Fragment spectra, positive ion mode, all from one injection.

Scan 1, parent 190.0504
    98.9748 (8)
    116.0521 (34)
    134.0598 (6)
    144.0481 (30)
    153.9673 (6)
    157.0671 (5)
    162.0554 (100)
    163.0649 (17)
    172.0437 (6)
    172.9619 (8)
[M+H]+ of C10H7NO3, probably Kynurenic acid, O=C(O)c1cc(=O)c2ccccc2[nH]1. A better scan would help confirm this. Confidence 0.71. Eluted at 93 s.
Possible structures for C10H7NO3 [M+H]+ (probability): Kynurenic acid, O=C(O)c1cc(=O)c2ccccc2[nH]1 (0.71); 8-hydroxy-2-quinolinecarboxylic acid, O=C(O)c1ccc2cccc(O)c2n1 (0.04); not listed (0.25)
Peaks: 134.0598 = C8H8NO+ (C2O2 lost); 162.0554 = C9H8NO2+ (CO lost)

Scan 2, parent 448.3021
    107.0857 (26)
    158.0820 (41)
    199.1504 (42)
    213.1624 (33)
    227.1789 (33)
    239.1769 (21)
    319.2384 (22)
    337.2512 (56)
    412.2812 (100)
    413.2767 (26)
[M+H-H2O]+ of C26H43NO6; probably glycocholic acid, CC(CCC(=O)NCC(=O)O)C1CCC2C3C(O)CC4CC(O)CCC4(C)C3CC(O)C12C or a near isomer. Likely class: Steroids and steroid derivatives. Confidence 0.81. Eluted at 240 s.
Possible structures for C26H43NO6 [M+H-H2O]+ (probability): glycocholic acid, CC(CCC(=O)NCC(=O)O)C1CCC2C3C(O)CC4CC(O)CCC4(C)C3CC(O)C12C (0.31); CC(CCC(=O)NCC(=O)O)C1CCC2C3(O)CCC4CC(O)CCC4(C)C3CC(O)C12C (0.06); not listed (0.63)
Peaks: 107.0857 = C8H11+; 158.0820 = C7H12NO3+; 213.1624 = C16H21+; 227.1789 = C17H23+; 337.2512 = C24H33O+ (C2H9NO4 lost); 412.2812 = C26H38NO3+ (2 H2O lost)

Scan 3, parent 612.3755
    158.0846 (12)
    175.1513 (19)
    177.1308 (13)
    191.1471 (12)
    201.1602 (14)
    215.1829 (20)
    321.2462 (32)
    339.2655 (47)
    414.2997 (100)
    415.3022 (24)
Best ion formula, uncertain: C32H54NO10+. Likely class: Steroids and steroid derivatives. Confidence 0.56. Eluted at 249 s.
Possible structures for C32H53NO10 [M+H]+ (probability): CC(CCC(=O)NCC(=O)O)C1CCC2C3C(O)CC4CC(OC5OC(CO)C(O)C(O)C5O)CCC4(C)C3CCC12C (in silico) (0.05); CC(CCC(=O)NCC(=O)O)C1CCC2C3CCC4CC(OC5OC(CO)C(O)C(O)C5O)CCC4(C)C3CC(O)C12C (0.05); not listed (0.90)
Peaks: 321.2462 = C23H31N+•; 339.2655 = C24H35O+; 414.2997 = C26H40NO3+ (C6H14O7 lost)

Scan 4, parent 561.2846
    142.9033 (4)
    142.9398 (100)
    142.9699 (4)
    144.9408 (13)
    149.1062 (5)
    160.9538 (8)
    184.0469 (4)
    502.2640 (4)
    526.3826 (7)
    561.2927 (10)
Best ion formula, uncertain: C29H46NaO7S+. Another ion of the same compound would help confirm this. Confidence 0.84. Eluted at 270 s.
Peaks: 142.9398 = C2NaO4S+; 160.9538 = C4HO5S+

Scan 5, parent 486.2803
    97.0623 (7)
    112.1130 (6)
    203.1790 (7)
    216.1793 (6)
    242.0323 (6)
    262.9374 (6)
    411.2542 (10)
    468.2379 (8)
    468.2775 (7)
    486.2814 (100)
C26H41NNaO6+; most likely C26H41NO6 as [M+Na]+. No structure assigned. Likely class: Steroids and steroid derivatives. A better scan would help confirm this. Confidence 0.82. Eluted at 271 s.
Peaks: 97.0623 = C4H10NaO+; 112.1130 = C7H14N+; 203.1790 = C15H23+; 411.2542 = C26H35O4+ (H6NNaO2 lost); 486.2814 = precursor

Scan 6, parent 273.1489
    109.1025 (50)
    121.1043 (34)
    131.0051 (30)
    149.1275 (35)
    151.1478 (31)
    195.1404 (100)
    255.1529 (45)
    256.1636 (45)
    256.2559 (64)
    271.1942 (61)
Small ions: 151.1478 C11H19+, 149.1275 C6H17N2O2+. Eluted at 288 s.

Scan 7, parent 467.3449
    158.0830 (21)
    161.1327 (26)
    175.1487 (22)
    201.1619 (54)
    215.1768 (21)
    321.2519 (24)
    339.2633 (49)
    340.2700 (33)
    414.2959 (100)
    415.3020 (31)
Ion formula C26H47N2O5+; adduct and structure open. Another ion of the same compound would help confirm this. Eluted at 303 s.

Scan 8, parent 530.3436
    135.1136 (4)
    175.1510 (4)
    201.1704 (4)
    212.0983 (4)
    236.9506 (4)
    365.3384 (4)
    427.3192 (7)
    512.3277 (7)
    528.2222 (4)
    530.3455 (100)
Best ion formula, uncertain: C29H49NNaO6+. Eluted at 321 s.

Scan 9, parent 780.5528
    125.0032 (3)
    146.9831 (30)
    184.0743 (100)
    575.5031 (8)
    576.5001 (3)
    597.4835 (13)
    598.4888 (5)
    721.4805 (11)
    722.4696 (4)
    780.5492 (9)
Best ion formula, uncertain: C42H80NNaO8P+. Likely class: Glycerophospholipids. Confidence 0.62. Eluted at 345 s.
Peaks: 721.4805 = C39H71NaO8P+ (C3H9N lost); 722.4696 = C38H70NNaO8P+ (C4H10 lost); 780.5492 = precursor

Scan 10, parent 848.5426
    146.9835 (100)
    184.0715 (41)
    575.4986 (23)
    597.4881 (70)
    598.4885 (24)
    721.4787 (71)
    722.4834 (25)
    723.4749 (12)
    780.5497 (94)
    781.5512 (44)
Best ion formula, uncertain: C45H80NNaO10P+. Another ion of the same compound would help confirm this. Confidence 0.56. Eluted at 401 s.

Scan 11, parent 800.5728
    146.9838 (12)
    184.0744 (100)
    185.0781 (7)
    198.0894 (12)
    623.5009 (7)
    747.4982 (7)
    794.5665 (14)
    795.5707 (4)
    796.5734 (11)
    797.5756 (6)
A weak lead: PC 36:3;O, C44H82NO9P, [M+H]+. A better scan would help confirm this. Confidence 0.61. Eluted at 483 s.
Peaks: 198.0894 = C6H17NO4P+

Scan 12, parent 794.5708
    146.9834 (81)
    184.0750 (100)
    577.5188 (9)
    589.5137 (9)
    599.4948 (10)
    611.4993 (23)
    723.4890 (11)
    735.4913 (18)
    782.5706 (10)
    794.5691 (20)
C45H81NO8P+; most likely C45H80NO8P as [M+H]+. No structure assigned. A better scan would help confirm this. Confidence 0.81. Eluted at 504 s.
Peaks: 184.0750 = C12H10NO+; 577.5188 = C37H69O4+; 735.4913 = C42H72O8P+ (C3H9N lost); 794.5691 = precursor

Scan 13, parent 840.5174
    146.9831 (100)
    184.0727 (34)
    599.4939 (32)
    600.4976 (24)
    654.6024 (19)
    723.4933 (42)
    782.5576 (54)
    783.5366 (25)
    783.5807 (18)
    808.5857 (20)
A weak lead: PC 40:10;O2, C48H76NO10P, [M+H-H2O]+. Confidence 0.60. Eluted at 582 s.
Peaks: 184.0727 = C5H15NO4P+; 600.4976 = C38H66NO4+

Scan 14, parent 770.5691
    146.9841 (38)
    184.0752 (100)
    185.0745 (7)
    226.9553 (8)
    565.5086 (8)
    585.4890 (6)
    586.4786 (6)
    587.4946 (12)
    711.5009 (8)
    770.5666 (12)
Best ion formula, uncertain: C43H81NO8P+. Eluted at 591 s.
Peaks: 184.0752 = C12H10NO+; 585.4890 = C38H65O4+ (C5H16NO4P lost); 770.5666 = precursor

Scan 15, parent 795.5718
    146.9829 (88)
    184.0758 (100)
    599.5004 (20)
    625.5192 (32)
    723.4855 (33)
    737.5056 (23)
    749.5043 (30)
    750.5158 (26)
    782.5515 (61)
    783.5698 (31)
Best ion formula, uncertain: C45H81NO8P+. Eluted at 594 s.

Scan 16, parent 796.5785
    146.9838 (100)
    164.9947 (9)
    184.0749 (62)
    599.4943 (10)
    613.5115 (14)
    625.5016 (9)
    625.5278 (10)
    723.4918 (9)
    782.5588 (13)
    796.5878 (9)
Best ion formula, uncertain: C45H83NO8P+. Eluted at 613 s.
Peaks: 164.9947 = C4H6O5P+; 184.0749 = C12H10NO+; 625.5278 = C38H74O4P+ (C7H9NO4 lost); 723.4918 = C41H72O8P+ (C4H11N lost); 796.5878 = precursor

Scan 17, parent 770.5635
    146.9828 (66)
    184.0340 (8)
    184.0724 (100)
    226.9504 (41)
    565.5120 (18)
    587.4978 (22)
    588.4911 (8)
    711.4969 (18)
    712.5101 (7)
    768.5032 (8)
Best ion formula, uncertain: C43H81NO8P+. Confidence 0.59. Eluted at 630 s.
Peaks: 184.0724 = C5H15NO4P+; 711.4969 = C40H72O8P+ (C3H9N lost)

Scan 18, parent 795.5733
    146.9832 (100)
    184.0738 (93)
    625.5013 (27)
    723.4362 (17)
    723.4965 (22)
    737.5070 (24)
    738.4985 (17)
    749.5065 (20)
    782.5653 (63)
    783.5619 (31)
Best ion formula, uncertain: C45H81NO8P+. Eluted at 631 s.

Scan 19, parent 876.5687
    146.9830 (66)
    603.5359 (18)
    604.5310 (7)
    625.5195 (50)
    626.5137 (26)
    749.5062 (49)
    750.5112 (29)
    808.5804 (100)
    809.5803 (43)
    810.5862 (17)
Best ion formula, uncertain: C47H84NNaO10P+. Another ion of the same compound would help confirm this. Confidence 0.67. Eluted at 642 s.
Peaks: 603.5359 = C39H71O4+

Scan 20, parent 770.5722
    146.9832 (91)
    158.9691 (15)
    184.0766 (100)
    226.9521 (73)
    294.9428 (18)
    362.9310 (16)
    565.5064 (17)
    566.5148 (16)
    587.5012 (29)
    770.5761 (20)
C43H81NO8P+; most likely C43H80NO8P as [M+H]+. No structure assigned. Likely class: Glycerophospholipids. A better scan would help confirm this. Confidence 0.87. Eluted at 659 s.
Peaks: 158.9691 = CH4O7P+; 184.0766 = C12H10NO+; 566.5148 = C35H68NO4+; 587.5012 = C38H67O4+ (C5H14NO4P lost); 770.5761 = precursor

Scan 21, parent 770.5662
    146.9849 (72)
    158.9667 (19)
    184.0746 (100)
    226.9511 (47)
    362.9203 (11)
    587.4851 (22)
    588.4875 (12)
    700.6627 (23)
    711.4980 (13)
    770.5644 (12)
C43H81NO8P+; most likely C43H80NO8P as [M+H]+. No structure assigned. Likely class: Glycerophospholipids. Confidence 0.87. Eluted at 703 s.
Peaks: 184.0746 = C12H10NO+; 711.4980 = C40H72O8P+ (C3H9N lost); 770.5644 = precursor

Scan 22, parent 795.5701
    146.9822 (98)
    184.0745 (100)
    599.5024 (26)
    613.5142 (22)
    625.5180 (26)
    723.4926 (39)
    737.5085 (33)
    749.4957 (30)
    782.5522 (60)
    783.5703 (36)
Best ion formula, uncertain: C45H81NO8P+. Eluted at 725 s.

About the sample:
Source given for the study: animalia
Mass spectrometer: maXis
Preparation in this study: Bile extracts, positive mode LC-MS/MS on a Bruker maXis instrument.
Method: positive mode LC-MS/MS, maXis
Material: bile
Project: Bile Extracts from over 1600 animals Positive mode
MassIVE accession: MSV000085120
